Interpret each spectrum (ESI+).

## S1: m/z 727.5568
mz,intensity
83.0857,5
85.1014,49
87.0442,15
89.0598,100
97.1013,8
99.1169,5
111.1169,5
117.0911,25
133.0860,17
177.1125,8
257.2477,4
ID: C38H79O12+; most likely C38H78O12 as [M+H]+. No structure assigned. Likely class: Organooxygen compounds. Retention time: 445 s.
Peak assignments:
83.0857 C6H11+
85.1014 C6H13+
87.0442 C4H7O2+
89.0598 C4H9O2+
97.1013 C7H13+
99.1169 C7H15+
111.1169 C8H15+
117.0911 C6H13O2+
133.0860 C6H13O3+
177.1125 C8H17O4+
257.2477 C16H33O2+
Chance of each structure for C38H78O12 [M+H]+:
6% CCCCCCCCCCCCOCCOCCOCCOCCOCCOCCOCCOCCOCCOCCOCCOCCCC
4% CCCCCCCCCCCCOCCOCCOCCOCC(C)OCC(C)OCC(C)OCC(C)OCCOCCOCCOCCO (in silico)
3% CCCCCCCCCCCCOCCOCC(C)OCC(C)OCC(C)OCC(C)OCCOCCOCCOCCOCCOCCO (in silico)
3% CCCCCCCCCCCCOCCOCCOCC(C)OCC(C)OCC(C)OCC(C)OCCOCCOCCOCCOCCO (in silico)
84% not listed

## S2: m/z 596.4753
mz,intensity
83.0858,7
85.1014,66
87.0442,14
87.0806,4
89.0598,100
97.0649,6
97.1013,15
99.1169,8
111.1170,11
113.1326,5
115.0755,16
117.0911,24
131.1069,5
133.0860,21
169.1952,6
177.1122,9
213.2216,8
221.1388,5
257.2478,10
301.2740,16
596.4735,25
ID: [M+NH4]+ of C31H62O9; a weak lead is C=CCOCCOCCOCCOCCOCCOCCOCCOCCOCCCCCCCCCCCC or something close to it. Retention time: 446 s.
Peak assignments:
83.0858 C6H11+
85.1014 C6H13+
87.0442 C4H7O2+
87.0806 C5H11O+
97.0649 C6H9O+
97.1013 C7H13+
99.1169 C7H15+
111.1170 C8H15+
113.1326 C8H17+
115.0755 C6H11O2+
117.0911 C6H13O2+
131.1069 C7H15O2+
169.1952 C12H25+
213.2216 C14H29O+
257.2478 C16H33O2+
301.2740 C18H37O3+
596.4735 C31H66NO9+ (precursor)
Chance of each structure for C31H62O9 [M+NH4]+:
33% C=CCOCCOCCOCCOCCOCCOCCOCCOCCOCCCCCCCCCCCC
3% CCCCCCCCCCCCOCCOCCOCCOCCOCCOCCOCCOC1CCCCO1
64% not listed

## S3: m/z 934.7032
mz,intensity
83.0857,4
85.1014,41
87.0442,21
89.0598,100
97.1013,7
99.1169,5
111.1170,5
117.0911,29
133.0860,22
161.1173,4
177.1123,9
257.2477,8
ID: C47H100NO16+; most likely C47H96O16 as [M+NH4]+. No structure assigned. Retention time: 446 s.
Peak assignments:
83.0857 C6H11+
85.1014 C6H13+
87.0442 C4H7O2+
89.0598 C4H9O2+
97.1013 C7H13+
99.1169 C7H15+
111.1170 C8H15+
117.0911 C6H13O2+
133.0860 C6H13O3+
161.1173 C8H17O3+
177.1123 C8H17O4+
257.2477 C16H33O2+

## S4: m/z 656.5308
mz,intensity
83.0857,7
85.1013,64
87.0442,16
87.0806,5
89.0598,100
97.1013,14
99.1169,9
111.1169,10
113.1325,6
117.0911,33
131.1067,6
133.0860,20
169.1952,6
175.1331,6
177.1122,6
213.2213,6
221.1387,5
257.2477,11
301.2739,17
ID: [M+NH4]+ of C34H70O10; a weak lead is CCCCCCCCCCCCCCCCOCCOCCOCCOCCOCCOCCOCCOCCOCCO or something close to it. Likely class: Organooxygen compounds. Retention time: 447 s.
Peak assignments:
83.0857 C6H11+
85.1013 C6H13+
87.0442 C4H7O2+
87.0806 C5H11O+
97.1013 C7H13+
99.1169 C7H15+
111.1169 C8H15+
113.1325 C8H17+
117.0911 C6H13O2+
131.1067 C7H15O2+
169.1952 C12H25+
175.1331 C9H19O3+
213.2213 C14H29O+
257.2477 C16H33O2+
301.2739 C18H37O3+

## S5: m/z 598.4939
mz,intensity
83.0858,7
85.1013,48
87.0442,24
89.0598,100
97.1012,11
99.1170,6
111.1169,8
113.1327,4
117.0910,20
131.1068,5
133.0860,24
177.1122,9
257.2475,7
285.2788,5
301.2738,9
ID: Fragments with one fitting formula: 133.0860 C6H13O3+, 117.0910 C6H13O2+, 111.1169 C8H15+, 99.1170 C7H15+, 97.1012 C7H13+, 89.0598 C4H9O2+, 87.0442 C4H7O2+, 85.1013 C6H13+, 83.0858 C6H11+. Commonly read as 133.0860 (polyethylene glycol unit), 89.0598 (polyethylene glycol unit), though other structures fit. No confident formula. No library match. Retention time: 448 s.

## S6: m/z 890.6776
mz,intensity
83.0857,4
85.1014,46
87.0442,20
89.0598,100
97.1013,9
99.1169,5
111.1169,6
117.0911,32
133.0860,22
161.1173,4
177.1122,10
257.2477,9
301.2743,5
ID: [M+NH4]+ of C45H92O15; a weak lead is CCCCCCCCCCCCCCCCCOCCOCCOCCOCCOCCOCCOCCOCCOCCOCCOCCOCCOCCOCCO or something close to it. Likely class: Organooxygen compounds. Retention time: 448 s.
Peak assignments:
83.0857 C6H11+
85.1014 C6H13+
87.0442 C4H7O2+
89.0598 C4H9O2+
97.1013 C7H13+
99.1169 C7H15+
111.1169 C8H15+
117.0911 C6H13O2+
133.0860 C6H13O3+
161.1173 C8H17O3+
177.1122 C8H17O4+
257.2477 C16H33O2+
301.2743 C18H37O3+

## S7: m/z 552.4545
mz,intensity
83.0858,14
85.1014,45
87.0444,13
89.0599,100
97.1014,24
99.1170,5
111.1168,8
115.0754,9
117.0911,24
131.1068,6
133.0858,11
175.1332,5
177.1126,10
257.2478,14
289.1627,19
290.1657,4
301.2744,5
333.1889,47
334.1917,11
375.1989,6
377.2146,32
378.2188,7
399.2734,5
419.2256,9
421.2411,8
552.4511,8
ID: Best ion formula, uncertain: C30H63O8+. What was isolated is the M+1 isotope of that ion. Retention time: 451 s.

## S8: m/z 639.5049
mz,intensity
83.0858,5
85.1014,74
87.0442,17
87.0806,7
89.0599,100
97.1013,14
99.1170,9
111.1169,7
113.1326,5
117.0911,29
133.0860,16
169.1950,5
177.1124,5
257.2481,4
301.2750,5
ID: [M+H]+ of C34H70O10; a weak lead is CCCCCCCCCCCCCCCCOCCOCCOCCOCCOCCOCCOCCOCCOCCO or something close to it. Likely class: Organooxygen compounds. Retention time: 451 s.
Peak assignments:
83.0858 C6H11+
85.1014 C6H13+
87.0442 C4H7O2+
87.0806 C5H11O+
97.1013 C7H13+
99.1170 C7H15+
111.1169 C8H15+
113.1326 C8H17+
117.0911 C6H13O2+
169.1950 C12H25+
257.2481 C16H33O2+
301.2750 C18H37O3+

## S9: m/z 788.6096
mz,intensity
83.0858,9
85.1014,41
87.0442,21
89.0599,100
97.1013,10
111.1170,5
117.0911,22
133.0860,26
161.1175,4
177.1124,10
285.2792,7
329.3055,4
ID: [M+NH4]+ of C40H82O13; a weak lead is CCCCCCCCCCCCCCCCOCCOCCOCCOCCOCCOCCOCCOCCOCCOCCOCCOCCO or something close to it. Likely class: Organooxygen compounds. Retention time: 452 s.
Peak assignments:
83.0858 C6H11+
85.1014 C6H13+
87.0442 C4H7O2+
89.0599 C4H9O2+
97.1013 C7H13+
111.1170 C8H15+
117.0911 C6H13O2+
133.0860 C6H13O3+
161.1175 C8H17O3+
177.1124 C8H17O4+
285.2792 C18H37O2+
329.3055 C20H41O3+
Chance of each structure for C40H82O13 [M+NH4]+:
38% CCCCCCCCCCCCCCCCOCCOCCOCCOCCOCCOCCOCCOCCOCCOCCOCCOCCO
5% CCCCCCCCC(CCCCCC)COCCOCCOCCOCCOCCOCCOCCOCCOCCOCCOCCOCCO
4% CCCCCCCCCCCCC(CC)COCCOCCOCCOCCOCCOCCOCCOCCOCCOCCOCCOCCO
53% not listed

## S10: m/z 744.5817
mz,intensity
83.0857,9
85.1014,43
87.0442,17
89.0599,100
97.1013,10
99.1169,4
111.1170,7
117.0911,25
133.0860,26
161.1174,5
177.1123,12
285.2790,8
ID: [M+NH4]+ of C38H78O12; a weak lead is CCCCCCCCCCCCCCCCOCCOCCOCCOCCOCCOCCOCCOCCOCCOCCOCCO or something close to it. Likely class: Organooxygen compounds. Retention time: 452 s.
Peak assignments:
83.0857 C6H11+
85.1014 C6H13+
87.0442 C4H7O2+
89.0599 C4H9O2+
97.1013 C7H13+
99.1169 C7H15+
111.1170 C8H15+
117.0911 C6H13O2+
133.0860 C6H13O3+
161.1174 C8H17O3+
177.1123 C8H17O4+
285.2790 C18H37O2+

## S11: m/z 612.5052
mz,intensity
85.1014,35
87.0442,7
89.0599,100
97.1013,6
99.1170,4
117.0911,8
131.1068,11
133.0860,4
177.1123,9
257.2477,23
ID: [M+NH4]+ of C32H66O9; a weak lead is CCCCCCCCCCCCCCCCOCCOCCOCCOCCOCCOCCOCCOCCO or something close to it. Likely class: Organooxygen compounds. Retention time: 452 s.
Peak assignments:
85.1014 C6H13+
87.0442 C4H7O2+
97.1013 C7H13+
99.1170 C7H15+
117.0911 C6H13O2+
131.1068 C7H15O2+
257.2477 C16H33O2+

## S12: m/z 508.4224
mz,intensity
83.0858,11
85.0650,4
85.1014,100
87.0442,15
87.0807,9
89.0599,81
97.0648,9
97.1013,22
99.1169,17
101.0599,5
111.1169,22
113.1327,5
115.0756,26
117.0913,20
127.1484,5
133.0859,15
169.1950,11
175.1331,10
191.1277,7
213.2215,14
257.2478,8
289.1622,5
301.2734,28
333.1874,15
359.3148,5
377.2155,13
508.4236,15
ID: Tentative formulas, best first: C27H58NO7+ 0.54. The first would be C27H54O7 as [M+NH4]+. Under C27H58NO7+: peaks explained: 359.3148 C21H43O4+, 301.2734 C18H37O3+, 257.2478 C16H33O2+, 213.2215 C14H29O+, 191.1277 C9H19O4+, 175.1331 C9H19O3+, 169.1950 C12H25+, 127.1484 C9H19+, 117.0913 C6H13O2+, 115.0756 C6H11O2+, 113.1327 C8H17+, 111.1169 C8H15+, 101.0599 C5H9O2+, 99.1169 C7H15+, 97.1013 C7H13+, 97.0648 C6H9O+, 87.0807 C5H11O+, 87.0442 C4H7O2+, 85.1014 C6H13+, 85.0650 C5H9O+, 83.0858 C6H11+. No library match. Retention time: 454 s.

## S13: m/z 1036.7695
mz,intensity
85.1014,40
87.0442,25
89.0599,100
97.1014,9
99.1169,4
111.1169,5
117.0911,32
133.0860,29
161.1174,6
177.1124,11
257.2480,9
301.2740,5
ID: C52H110NO18+; most likely C52H106O18 as [M+NH4]+. No structure assigned. Retention time: 457 s.
Peak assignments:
85.1014 C6H13+
87.0442 C4H7O2+
89.0599 C4H9O2+
97.1014 C7H13+
99.1169 C7H15+
111.1169 C8H15+
117.0911 C6H13O2+
133.0860 C6H13O3+
161.1174 C8H17O3+
177.1124 C8H17O4+
257.2480 C16H33O2+
301.2740 C18H37O3+
Chance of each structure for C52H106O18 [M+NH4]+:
48% CCCCCCCCCCCCCCCCCCOCCOCCOCCOCCOCCOCCOCCOCCOCCOCCOCCOCCOCCOCCOCCOCCOCCO
52% not listed

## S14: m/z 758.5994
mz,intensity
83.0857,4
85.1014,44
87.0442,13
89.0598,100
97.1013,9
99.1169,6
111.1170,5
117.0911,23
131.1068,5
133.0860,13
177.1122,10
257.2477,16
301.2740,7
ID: [M+NH4]+ of C39H80O12; a weak lead is CCCCCCCCCCCCCCCCCOCCOCCOCCOCCOCCOCCOCCOCCOCCOCCOCCO or something close to it. Likely class: Organooxygen compounds. Retention time: 457 s.
Peak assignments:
83.0857 C6H11+
85.1014 C6H13+
87.0442 C4H7O2+
89.0598 C4H9O2+
97.1013 C7H13+
99.1169 C7H15+
111.1170 C8H15+
117.0911 C6H13O2+
131.1068 C7H15O2+
133.0860 C6H13O3+
177.1122 C8H17O4+
257.2477 C16H33O2+
301.2740 C18H37O3+

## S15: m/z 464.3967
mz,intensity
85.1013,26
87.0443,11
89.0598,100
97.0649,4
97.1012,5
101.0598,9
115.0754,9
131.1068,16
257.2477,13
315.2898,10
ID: Best ion formula, uncertain: C25H54NO6+. Retention time: 458 s.
Peak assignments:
85.1013 C6H13+
87.0443 C4H7O2+
97.0649 C6H9O+
97.1012 C7H13+
101.0598 C5H9O2+
115.0754 C6H11O2+
131.1068 C7H15O2+
257.2477 C16H33O2+
315.2898 C19H39O3+ loss of C6H15NO3

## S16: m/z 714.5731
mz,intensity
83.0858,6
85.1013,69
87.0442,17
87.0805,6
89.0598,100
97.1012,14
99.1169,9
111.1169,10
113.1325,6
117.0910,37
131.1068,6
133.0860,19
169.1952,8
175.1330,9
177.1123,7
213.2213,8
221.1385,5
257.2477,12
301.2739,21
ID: [M+NH4]+ of C37H76O11; a weak lead is CCCCCCCCCCCCCCCCCOCCOCCOCCOCCOCCOCCOCCOCCOCCOCCO or something close to it. Likely class: Organooxygen compounds. Retention time: 459 s.
Peak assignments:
83.0858 C6H11+
85.1013 C6H13+
87.0442 C4H7O2+
87.0805 C5H11O+
97.1012 C7H13+
99.1169 C7H15+
111.1169 C8H15+
113.1325 C8H17+
117.0910 C6H13O2+
131.1068 C7H15O2+
169.1952 C12H25+
175.1330 C9H19O3+
213.2213 C14H29O+
257.2477 C16H33O2+
301.2739 C18H37O3+

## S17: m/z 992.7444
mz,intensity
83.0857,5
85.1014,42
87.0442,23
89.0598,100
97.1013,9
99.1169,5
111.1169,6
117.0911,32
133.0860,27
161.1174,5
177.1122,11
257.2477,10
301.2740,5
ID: [M+NH4]+ of C50H102O17; a weak lead is CCCCCCCCCCCCCCCCCCOCCOCCOCCOCCOCCOCCOCCOCCOCCOCCOCCOCCOCCOCCOCCOCCO or something close to it. Retention time: 460 s.
Peak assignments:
83.0857 C6H11+
85.1014 C6H13+
87.0442 C4H7O2+
89.0598 C4H9O2+
97.1013 C7H13+
99.1169 C7H15+
111.1169 C8H15+
117.0911 C6H13O2+
133.0860 C6H13O3+
161.1174 C8H17O3+
177.1122 C8H17O4+
257.2477 C16H33O2+
301.2740 C18H37O3+
Chance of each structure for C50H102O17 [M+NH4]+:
51% CCCCCCCCCCCCCCCCCCOCCOCCOCCOCCOCCOCCOCCOCCOCCOCCOCCOCCOCCOCCOCCOCCO
4% CC(C)CCCCCCCCCCCCCCCOCCOCCOCCOCCOCCOCCOCCOCCOCCOCCOCCOCCOCCOCCOCCOCCO
45% not listed

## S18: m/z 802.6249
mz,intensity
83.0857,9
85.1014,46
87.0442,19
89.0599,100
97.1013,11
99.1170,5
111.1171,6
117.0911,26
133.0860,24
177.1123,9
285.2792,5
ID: [M+NH4]+ of C41H84O13; a weak lead is CCCCCCCCCCCCCCCCCOCCOCCOCCOCCOCCOCCOCCOCCOCCOCCOCCOCCO or something close to it. Likely class: Organooxygen compounds. Retention time: 461 s.
Peak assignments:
83.0857 C6H11+
85.1014 C6H13+
87.0442 C4H7O2+
89.0599 C4H9O2+
97.1013 C7H13+
99.1170 C7H15+
111.1171 C8H15+
117.0911 C6H13O2+
133.0860 C6H13O3+
177.1123 C8H17O4+
285.2792 C18H37O2+

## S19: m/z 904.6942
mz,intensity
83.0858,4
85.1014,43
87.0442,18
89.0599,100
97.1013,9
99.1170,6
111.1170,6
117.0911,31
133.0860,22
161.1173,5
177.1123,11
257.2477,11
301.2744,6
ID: C46H98NO15+; most likely C46H94O15 as [M+NH4]+. No structure assigned. Likely class: Organooxygen compounds. Retention time: 463 s.
Peak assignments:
83.0858 C6H11+
85.1014 C6H13+
87.0442 C4H7O2+
89.0599 C4H9O2+
97.1013 C7H13+
99.1170 C7H15+
111.1170 C8H15+
117.0911 C6H13O2+
133.0860 C6H13O3+
161.1173 C8H17O3+
177.1123 C8H17O4+
257.2477 C16H33O2+
301.2744 C18H37O3+
Chance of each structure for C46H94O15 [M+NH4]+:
48% CCCCCCCCCCCCCCCCCCOCCOCCOCCOCCOCCOCCOCCOCCOCCOCCOCCOCCOCCOCCO
52% not listed

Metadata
Species named by the depositors: Homo sapiens
Acquired on: Q Exactive
Extract: ethanol
Setting: house
Material: surface swab
Dataset: Homechem LCMS data
